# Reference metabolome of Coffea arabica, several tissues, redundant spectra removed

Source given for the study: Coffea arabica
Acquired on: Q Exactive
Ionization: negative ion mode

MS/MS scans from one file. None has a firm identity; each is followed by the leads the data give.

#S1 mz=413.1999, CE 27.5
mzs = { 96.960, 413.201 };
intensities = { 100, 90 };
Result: Likely formula C21H34O6S ([M-H]-, ion C21H33O6S-). Likely class: Steroids and steroid derivatives. Estimated probability 0.85.
Assigned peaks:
- 96.960 HO4S-
- 413.201 precursor
Ranked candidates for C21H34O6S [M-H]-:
- CC(O)C1(O)CCC2C3CC=C4CC(OS(=O)(=O)O)CCC4(C)C3CCC21C, p=11%
- N-Palmitoyl Arginine, CC12CCC3C(CCC4CCCCC43C)C1CCC2=CC(O)(O)OS(=O)(=O)O, p=6%
- none of these, p=83%

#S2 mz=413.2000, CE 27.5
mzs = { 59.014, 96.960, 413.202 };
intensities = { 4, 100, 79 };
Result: Likely formula C21H34O6S ([M-H]-, ion C21H33O6S-). Likely class: Steroids and steroid derivatives. Estimated probability 0.85.
Assigned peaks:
- 59.014 C2H3O2-
- 96.960 HO4S-
- 413.202 precursor
Ranked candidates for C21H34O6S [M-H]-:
- CC(O)C1(O)CCC2C3CC=C4CC(OS(=O)(=O)O)CCC4(C)C3CCC21C, p=11%
- N-Palmitoyl Arginine, CC12CCC3C(CCC4CCCCC43C)C1CCC2=CC(O)(O)OS(=O)(=O)O, p=6%
- none of these, p=83%

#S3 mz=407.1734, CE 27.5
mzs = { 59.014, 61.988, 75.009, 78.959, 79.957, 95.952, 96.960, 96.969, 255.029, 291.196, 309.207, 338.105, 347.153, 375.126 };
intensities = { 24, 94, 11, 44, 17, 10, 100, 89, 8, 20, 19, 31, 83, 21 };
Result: Precursor loses C2H4O2 to 347.153. Low-mass fragments fit 75.009 C2H3O3-, 59.014 C2H3O2-. No formula scored well. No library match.

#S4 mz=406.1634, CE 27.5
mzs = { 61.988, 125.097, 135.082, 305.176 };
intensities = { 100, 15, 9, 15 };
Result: Low-mass fragments fit 135.082 C9H11O-, 125.097 C8H13O-. Candidate ion formulas, none certain: C18H29ClNO7- (score 0.11, explains 84%). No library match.

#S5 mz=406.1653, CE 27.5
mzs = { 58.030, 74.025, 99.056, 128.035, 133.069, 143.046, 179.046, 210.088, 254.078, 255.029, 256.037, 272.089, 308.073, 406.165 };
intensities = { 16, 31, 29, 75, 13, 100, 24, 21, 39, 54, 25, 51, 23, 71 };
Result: Tentatively CCCCCC(O)SCC(NC(=O)CCC(N)C(=O)O)C(=O)NCC(=O)O or a related isomer (C16H29N3O7S, [M-H]-). Likely class: Carboxylic acids and derivatives. Estimated probability 0.52.
Assigned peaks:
- 58.030 C2H4NO-
- 74.025 C2H4NO2-
- 99.056 C4H7N2O-
- 128.035 C5H6NO3-
- 133.069 C6H13OS-
- 143.046 C5H7N2O3-
- 179.046 C8H7N2O3-
- 210.088 C9H12N3O3- (loss of C7H16O4S)
- 254.078 C10H12N3O5- (loss of C6H16O2S)
- 255.029 C6H11N2O7S- (loss of C10H17N)
- 272.089 C10H14N3O6- (loss of C6H14OS)
- 308.073 C15H16O5S-•
- 406.165 precursor

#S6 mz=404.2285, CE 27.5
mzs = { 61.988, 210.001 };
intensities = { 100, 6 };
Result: Ion formula probably C19H34NO8-. Estimated probability 0.81.

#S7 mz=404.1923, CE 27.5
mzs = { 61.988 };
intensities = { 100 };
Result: Ion formula probably C18H30NO9-. Estimated probability 0.62.

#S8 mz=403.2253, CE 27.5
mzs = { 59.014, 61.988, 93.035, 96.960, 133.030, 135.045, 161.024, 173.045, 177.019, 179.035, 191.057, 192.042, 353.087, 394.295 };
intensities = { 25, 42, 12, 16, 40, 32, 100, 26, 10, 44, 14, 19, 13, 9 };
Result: Low-mass fragments fit 93.035 C6H5O-, 59.014 C2H3O2-. No formula scored well. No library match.

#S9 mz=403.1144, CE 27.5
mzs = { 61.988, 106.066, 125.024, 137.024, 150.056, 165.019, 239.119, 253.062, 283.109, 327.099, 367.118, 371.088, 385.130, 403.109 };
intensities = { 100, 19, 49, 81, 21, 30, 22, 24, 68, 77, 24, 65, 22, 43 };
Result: Precursor loses CH4O to 371.088. Low-mass fragments fit 165.019 C8H5O4-, 125.024 C6H5O3-, 106.066 C7H8N-. No formula scored well. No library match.

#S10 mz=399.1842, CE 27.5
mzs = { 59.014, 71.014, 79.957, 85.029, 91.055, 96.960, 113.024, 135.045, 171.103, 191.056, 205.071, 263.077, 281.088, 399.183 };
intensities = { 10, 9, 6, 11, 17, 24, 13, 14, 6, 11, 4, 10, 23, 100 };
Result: Low-mass fragments fit 171.103 C9H15O3-, 113.024 C5H5O3-, 91.055 C7H7-, 85.029 C4H5O2-, 71.014 C3H3O2-, 59.014 C2H3O2-. Commonly read as 113.024 (hexuronic acid or hexose fragment), though other structures fit. No formula scored well. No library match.

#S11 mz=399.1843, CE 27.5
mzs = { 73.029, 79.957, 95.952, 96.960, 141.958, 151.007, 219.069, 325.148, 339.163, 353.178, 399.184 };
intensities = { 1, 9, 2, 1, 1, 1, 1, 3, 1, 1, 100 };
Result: Precursor loses C2H4O2 to 339.163. Low-mass fragments fit 73.029 C3H5O2-. Candidate ion formulas, none certain: C20H31O6S- (score 0.33, explains 78%). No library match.

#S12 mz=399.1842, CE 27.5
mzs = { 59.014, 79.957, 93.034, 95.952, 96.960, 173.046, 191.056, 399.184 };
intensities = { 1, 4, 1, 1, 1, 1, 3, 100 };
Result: Candidate ion formulas, none certain: C20H31O6S- (score 0.74, explains 100%). Assuming C20H31O6S-: assigned ions: 191.056 C7H11O6-, 173.046 C7H9O5-, 96.960 HO4S-, 93.034 C6H5O-, 59.014 C2H3O2-. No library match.

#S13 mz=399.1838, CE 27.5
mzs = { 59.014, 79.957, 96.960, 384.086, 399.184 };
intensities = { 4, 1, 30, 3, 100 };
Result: Ion formula probably C20H31O6S-. Estimated probability 0.81.
Assigned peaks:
- 59.014 C2H3O2-
- 96.960 HO4S-
- 399.184 precursor

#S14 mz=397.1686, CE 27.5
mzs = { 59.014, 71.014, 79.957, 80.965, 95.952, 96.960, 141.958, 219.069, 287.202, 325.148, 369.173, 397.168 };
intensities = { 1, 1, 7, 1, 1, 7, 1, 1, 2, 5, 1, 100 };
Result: Low-mass fragments fit 71.014 C3H3O2-, 59.014 C2H3O2-. Candidate ion formulas, none certain: C20H29O6S- (score 0.20, explains 88%). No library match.

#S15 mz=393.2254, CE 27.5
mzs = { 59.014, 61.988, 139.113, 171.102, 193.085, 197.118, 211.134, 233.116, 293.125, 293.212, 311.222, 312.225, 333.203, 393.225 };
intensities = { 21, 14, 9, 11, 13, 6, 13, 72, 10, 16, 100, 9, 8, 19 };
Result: Low-mass fragments fit 139.113 C9H15O-, 59.014 C2H3O2-. No formula scored well. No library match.

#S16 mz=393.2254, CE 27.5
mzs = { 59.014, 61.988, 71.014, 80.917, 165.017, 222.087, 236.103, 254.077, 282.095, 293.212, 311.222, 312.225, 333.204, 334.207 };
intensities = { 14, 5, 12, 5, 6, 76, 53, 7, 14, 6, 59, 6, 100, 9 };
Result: Precursor loses C2H4O2 to 333.204. Low-mass fragments fit 71.014 C3H3O2-, 59.014 C2H3O2-. No formula scored well. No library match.

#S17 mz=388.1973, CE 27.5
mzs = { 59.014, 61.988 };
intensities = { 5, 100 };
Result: Ion formula probably C18H30NO8-. Estimated probability 0.53.
Assigned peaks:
- 59.014 C2H3O2-

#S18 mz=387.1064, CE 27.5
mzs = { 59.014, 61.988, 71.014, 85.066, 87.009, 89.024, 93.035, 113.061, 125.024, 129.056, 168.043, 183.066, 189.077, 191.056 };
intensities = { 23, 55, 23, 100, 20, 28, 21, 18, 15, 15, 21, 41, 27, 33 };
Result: Low-mass fragments fit 129.056 C6H9O3-, 125.024 C6H5O3-, 113.061 C6H9O2-, 93.035 C6H5O-, 89.024 C3H5O3-, 87.009 C3H3O3-, 85.066 C5H9O-, 71.014 C3H3O2-, 59.014 C2H3O2-. Commonly read as 93.035 (phenolate), 89.024 (lactate), though other structures fit. No formula scored well. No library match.

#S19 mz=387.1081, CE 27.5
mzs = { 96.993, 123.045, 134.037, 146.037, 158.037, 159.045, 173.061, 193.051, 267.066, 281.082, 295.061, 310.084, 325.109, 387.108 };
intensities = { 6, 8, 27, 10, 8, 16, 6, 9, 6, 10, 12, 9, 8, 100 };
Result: Tentatively COc1cc(C2C(C(=O)O)C(c3ccc(O)c(OC)c3)C2C(=O)O)ccc1O or a related isomer (C20H20O8, [M-H]-). Estimated probability 0.51.
Assigned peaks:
- 96.993 C4HO3-
- 123.045 C7H7O2-
- 134.037 C8H6O2-•
- 146.037 C9H6O2-•
- 158.037 C10H6O2-•
- 159.045 C10H7O2-
- 173.061 C11H9O2-
- 193.051 C10H9O4- (loss of C10H10O4)
- 281.082 C17H13O4- (loss of C3H6O4)
- 295.061 C17H11O5- (loss of C3H8O3)
- 310.084 C18H14O5-•
- 325.109 C19H17O5- (loss of CH2O3)
- 387.108 precursor
Ranked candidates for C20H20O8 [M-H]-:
- COc1cc(C2C(C(=O)O)C(c3ccc(O)c(OC)c3)C2C(=O)O)ccc1O, p=22%
- COc1cc(C2C(C(=O)O)C(C(=O)O)C2c2ccc(O)c(OC)c2)ccc1O, p=18%
- none of these, p=60%

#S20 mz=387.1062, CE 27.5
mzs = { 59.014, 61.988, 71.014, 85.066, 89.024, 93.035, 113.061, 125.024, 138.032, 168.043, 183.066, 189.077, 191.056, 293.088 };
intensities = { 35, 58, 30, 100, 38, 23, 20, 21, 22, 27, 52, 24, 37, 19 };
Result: Low-mass fragments fit 125.024 C6H5O3-, 113.061 C6H9O2-, 93.035 C6H5O-, 89.024 C3H5O3-, 85.066 C5H9O-, 71.014 C3H3O2-, 59.014 C2H3O2-. Commonly read as 93.035 (phenolate), 89.024 (lactate), though other structures fit. No formula scored well. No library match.

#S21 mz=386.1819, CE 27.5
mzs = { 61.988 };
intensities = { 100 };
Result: The ion is C18H28NO8-. Estimated probability 0.94.

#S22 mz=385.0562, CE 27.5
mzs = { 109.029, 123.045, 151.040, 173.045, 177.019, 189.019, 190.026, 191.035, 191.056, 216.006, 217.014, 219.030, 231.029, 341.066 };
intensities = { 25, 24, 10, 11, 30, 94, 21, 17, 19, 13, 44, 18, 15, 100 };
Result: Likely formula C19H14O9 ([M-H]-, ion C19H13O9-). Estimated probability 0.99.
Assigned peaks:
- 109.029 C6H5O2-
- 123.045 C7H7O2-
- 151.040 C8H7O3-
- 177.019 C9H5O4-
- 191.035 C10H7O4- (loss of C9H6O5)
- 219.030 C11H7O5- (loss of C8H6O4)
- 231.029 C12H7O5- (loss of C7H6O4)
Ranked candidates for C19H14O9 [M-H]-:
- O=C(O)c1cc(=O)oc2cc(O)c3c(c12)OC(c1ccc(O)c(O)c1)C(O)C3, p=11%
- none of these, p=89%

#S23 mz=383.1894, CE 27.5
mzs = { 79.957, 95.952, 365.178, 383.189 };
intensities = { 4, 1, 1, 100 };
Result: Likely formula C20H32O5S ([M-H]-, ion C20H31O5S-). Likely class: Prenol lipids. Estimated probability 0.84.

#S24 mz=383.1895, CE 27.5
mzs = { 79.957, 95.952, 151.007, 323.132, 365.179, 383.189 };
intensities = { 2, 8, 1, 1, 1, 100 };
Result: Ion formula probably C20H31O5S-. Estimated probability 0.52.
Assigned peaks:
- 151.007 C4H7O4S-
- 323.132 C17H23O4S- (loss of C3H8O)
- 365.179 C20H29O4S- (loss of H2O)
- 383.189 precursor

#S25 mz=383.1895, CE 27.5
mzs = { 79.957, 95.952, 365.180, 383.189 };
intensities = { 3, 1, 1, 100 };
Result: Likely formula C20H32O5S ([M-H]-, ion C20H31O5S-). Likely class: Prenol lipids. Estimated probability 0.84.
Assigned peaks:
- 365.180 C20H29O4S- (loss of H2O)
- 383.189 precursor

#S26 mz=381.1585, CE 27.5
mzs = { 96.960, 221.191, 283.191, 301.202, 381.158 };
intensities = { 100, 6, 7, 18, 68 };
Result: Precursor loses SO3 to 301.202. Candidate ion formulas, none certain: C16H29O8S- (score 0.23, explains 72%). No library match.

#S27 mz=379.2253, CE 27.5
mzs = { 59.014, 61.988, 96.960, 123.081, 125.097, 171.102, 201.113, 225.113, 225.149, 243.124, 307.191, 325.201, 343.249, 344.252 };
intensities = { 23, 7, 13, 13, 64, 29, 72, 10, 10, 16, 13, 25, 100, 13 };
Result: A weak lead: FA 19:1;O3, C19H36O5, [M+Cl]-. Estimated probability 0.58.
Assigned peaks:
- 59.014 C2H3O2-
- 123.081 C8H11O-
- 125.097 C8H13O-
- 171.102 C9H15O3-
- 201.113 C10H17O4- (loss of C9H19ClO)
- 343.249 C19H35O5- (loss of HCl)

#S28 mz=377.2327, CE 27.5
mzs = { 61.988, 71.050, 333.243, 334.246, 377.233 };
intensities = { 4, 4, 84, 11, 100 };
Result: Likely formula C22H34O5 ([M-H]-, ion C22H33O5-).

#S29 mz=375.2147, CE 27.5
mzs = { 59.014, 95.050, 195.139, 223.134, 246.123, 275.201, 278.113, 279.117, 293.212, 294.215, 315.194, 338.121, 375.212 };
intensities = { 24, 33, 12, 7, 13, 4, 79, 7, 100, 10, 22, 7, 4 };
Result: Precursor loses C2H4O2 to 315.194. Low-mass fragments fit 95.050 C6H7O-, 59.014 C2H3O2-. No formula scored well. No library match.
